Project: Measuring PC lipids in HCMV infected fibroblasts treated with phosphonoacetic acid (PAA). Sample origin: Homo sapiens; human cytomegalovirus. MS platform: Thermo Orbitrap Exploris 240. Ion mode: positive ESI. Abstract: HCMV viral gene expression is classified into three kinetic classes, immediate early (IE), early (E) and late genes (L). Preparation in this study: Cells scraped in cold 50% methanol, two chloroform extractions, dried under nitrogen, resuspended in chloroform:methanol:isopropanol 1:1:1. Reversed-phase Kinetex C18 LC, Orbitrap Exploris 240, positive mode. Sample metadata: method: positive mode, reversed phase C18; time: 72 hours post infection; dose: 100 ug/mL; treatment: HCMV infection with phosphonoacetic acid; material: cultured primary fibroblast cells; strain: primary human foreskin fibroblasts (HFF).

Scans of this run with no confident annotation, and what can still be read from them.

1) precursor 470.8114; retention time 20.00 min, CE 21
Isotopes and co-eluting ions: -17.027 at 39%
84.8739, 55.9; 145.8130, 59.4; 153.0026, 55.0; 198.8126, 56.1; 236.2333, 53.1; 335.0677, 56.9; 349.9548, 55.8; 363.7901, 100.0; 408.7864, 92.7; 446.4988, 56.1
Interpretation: Reads as inorganic or metal-containing ion. Confidence 0.65.

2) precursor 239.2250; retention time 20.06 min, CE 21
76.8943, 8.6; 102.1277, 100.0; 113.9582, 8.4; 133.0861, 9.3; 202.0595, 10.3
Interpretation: No confident match or formula.

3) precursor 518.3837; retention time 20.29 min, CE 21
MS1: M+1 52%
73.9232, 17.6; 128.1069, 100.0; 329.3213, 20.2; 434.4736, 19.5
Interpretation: Best ion formula, uncertain: C31H52NO5+. Confidence 0.52.
Peak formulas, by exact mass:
128.1069 = C7H14NO+

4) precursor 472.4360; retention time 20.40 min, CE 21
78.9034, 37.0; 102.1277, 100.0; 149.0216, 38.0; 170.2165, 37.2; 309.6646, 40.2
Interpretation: Best ion formula, uncertain: C28H58NO4+. Much of the strong signal is not assigned to this ion.

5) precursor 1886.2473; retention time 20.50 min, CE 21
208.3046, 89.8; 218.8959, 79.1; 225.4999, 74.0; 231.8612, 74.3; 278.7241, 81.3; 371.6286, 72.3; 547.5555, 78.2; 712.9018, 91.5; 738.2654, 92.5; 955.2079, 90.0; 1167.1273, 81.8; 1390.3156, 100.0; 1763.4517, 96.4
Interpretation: Best ion formula, uncertain: C102H183O26P2+. Much of the strong signal is not assigned to this ion.

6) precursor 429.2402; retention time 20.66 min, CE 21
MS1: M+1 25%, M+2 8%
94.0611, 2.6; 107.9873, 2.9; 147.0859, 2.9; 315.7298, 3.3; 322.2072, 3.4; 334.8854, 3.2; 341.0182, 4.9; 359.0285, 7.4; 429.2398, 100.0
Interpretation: Reads as siloxane background ion. This scan alone may not settle the call. Confidence 0.93.

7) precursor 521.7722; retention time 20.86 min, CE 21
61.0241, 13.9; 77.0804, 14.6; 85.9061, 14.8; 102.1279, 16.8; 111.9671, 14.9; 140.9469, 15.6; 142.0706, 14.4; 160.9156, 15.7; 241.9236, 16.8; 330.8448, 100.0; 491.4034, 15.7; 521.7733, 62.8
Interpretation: Reads as inorganic or metal-containing ion. Confidence 0.65.

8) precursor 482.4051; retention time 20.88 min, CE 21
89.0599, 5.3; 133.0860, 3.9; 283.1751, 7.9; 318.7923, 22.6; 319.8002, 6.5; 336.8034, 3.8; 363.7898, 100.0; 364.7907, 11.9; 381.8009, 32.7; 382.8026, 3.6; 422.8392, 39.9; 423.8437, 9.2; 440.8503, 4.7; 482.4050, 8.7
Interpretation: Best ion formula, uncertain: C25H56NO7+. The call may need more than this one scan. Much of the strong signal is not assigned to this ion. The spectrum may be mixed.

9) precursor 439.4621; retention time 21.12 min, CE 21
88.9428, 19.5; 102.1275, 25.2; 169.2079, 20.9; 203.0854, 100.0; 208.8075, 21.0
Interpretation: Candidate ion formulas, none certain: C28H59N2O+ (53% of fragment height).

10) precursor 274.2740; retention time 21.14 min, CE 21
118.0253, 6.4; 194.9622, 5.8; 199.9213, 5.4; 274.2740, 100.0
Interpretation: Best ion formula, uncertain: C16H36NO2+.

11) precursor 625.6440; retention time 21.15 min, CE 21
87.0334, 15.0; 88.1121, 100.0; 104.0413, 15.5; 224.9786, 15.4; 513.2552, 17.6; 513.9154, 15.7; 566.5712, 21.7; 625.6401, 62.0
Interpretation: Precursor loses C3H9N to 566.5712.

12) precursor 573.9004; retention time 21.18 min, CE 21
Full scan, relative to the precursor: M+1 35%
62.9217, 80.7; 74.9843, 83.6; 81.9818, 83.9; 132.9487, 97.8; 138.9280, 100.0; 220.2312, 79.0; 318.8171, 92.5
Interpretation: Reads as inorganic or metal-containing ion. Confidence 0.65.

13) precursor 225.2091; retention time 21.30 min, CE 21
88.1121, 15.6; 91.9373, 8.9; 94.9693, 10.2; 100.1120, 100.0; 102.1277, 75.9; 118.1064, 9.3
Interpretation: No annotation. The spectrum may be mixed.

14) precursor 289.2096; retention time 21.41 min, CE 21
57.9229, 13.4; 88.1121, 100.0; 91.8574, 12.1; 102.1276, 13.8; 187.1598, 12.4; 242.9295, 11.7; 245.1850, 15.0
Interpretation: Not annotated.

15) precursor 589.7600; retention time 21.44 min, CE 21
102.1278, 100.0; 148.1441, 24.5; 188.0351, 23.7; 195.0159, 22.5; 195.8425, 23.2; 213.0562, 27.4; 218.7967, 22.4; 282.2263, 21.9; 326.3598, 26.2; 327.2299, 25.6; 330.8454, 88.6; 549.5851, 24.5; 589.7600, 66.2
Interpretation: Unassigned. The spectrum may be mixed.

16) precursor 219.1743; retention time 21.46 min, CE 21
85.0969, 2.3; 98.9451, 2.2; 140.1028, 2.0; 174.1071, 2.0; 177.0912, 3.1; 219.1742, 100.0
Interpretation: Best ion formula, uncertain: C15H23O+.

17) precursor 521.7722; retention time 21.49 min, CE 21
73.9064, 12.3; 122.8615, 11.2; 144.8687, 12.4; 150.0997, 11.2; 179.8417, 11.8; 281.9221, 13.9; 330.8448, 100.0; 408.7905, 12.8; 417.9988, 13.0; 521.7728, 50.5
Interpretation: Reads as inorganic or metal-containing ion. Confidence 0.65.

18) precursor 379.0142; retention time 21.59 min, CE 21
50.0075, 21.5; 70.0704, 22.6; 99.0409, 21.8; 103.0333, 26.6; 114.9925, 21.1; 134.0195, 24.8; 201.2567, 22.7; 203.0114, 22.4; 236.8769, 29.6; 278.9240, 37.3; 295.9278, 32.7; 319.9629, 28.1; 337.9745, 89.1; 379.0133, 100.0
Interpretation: Reads as inorganic or metal-containing ion. This scan alone may not settle the call. Confidence 0.78.

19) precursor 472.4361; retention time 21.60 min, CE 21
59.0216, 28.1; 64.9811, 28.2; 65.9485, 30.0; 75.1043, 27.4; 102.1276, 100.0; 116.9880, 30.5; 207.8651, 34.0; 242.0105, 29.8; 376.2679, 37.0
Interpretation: Best ion formula, uncertain: C28H58NO4+. This scan alone may not settle the call. Much of the strong signal is not assigned to this ion. The spectrum may be mixed.

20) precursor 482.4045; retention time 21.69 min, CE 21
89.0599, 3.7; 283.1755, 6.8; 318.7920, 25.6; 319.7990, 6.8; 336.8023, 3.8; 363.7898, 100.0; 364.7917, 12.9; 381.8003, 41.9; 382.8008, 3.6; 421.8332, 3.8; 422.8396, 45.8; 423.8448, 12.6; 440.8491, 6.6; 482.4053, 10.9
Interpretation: Best ion formula, uncertain: C25H56NO7+. The call may need more than this one scan. Much of the strong signal is not assigned to this ion. The spectrum may be mixed.

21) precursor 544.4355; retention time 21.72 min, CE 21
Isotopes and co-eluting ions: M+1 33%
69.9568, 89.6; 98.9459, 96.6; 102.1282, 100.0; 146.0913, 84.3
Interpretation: Best ion formula, uncertain: C34H58NO4+.

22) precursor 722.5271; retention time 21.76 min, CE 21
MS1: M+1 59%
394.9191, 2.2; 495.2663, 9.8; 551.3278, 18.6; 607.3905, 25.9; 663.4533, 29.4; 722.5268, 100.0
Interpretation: Candidate ion formulas, none certain: C45H73NO4P+ (92% of fragment height). Precursor loses C3H9N to 663.4533.

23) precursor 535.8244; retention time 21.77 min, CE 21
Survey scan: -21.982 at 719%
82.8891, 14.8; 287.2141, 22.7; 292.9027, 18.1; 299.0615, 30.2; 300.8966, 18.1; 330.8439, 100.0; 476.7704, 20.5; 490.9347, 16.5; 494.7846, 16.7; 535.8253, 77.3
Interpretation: Reads as inorganic or metal-containing ion. Confidence 0.65.

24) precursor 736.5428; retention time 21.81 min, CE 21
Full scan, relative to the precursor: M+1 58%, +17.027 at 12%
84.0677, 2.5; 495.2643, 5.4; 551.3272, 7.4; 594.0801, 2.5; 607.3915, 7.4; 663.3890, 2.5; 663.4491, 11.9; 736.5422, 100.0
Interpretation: Best ion formula, uncertain: C51H71NNaO+. This scan alone may not settle the call. Confidence 0.85.
Peak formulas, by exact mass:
495.2643 = C35H36NaO+
551.3272 = C39H44NaO+
607.3915 = C43H52NaO+
736.5422 = C51H71NNaO+ precursor

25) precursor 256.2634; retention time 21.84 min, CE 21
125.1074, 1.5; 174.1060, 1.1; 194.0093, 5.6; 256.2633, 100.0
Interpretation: Ion formula C16H34NO+; adduct and structure open. May be an in-source fragment. The spectrum may be mixed.

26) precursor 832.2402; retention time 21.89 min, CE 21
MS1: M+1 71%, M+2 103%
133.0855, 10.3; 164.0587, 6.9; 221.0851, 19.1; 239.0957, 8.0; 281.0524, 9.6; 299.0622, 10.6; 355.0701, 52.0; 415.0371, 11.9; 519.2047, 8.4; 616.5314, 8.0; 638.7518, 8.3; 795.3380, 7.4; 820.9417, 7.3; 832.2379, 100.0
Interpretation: Unassigned.

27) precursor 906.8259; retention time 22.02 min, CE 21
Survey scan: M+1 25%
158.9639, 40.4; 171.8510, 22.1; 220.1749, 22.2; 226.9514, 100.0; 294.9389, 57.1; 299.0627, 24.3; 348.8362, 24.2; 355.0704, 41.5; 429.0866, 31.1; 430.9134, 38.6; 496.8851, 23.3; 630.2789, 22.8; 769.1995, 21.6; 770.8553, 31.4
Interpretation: Probably not a sample metabolite as such: salt cluster ion, C13H13O26Na14+. This scan alone may not settle the call. Confidence 0.88.

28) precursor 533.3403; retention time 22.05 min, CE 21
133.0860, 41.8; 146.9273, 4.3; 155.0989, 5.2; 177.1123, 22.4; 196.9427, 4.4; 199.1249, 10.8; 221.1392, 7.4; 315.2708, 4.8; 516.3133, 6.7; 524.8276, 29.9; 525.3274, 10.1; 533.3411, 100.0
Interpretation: Precursor loses NH3 to 516.3133.

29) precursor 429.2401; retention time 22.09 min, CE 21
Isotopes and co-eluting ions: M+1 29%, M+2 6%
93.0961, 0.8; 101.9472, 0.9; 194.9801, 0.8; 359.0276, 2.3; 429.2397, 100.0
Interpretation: Reads as siloxane background ion. This scan alone may not settle the call. Confidence 0.93.
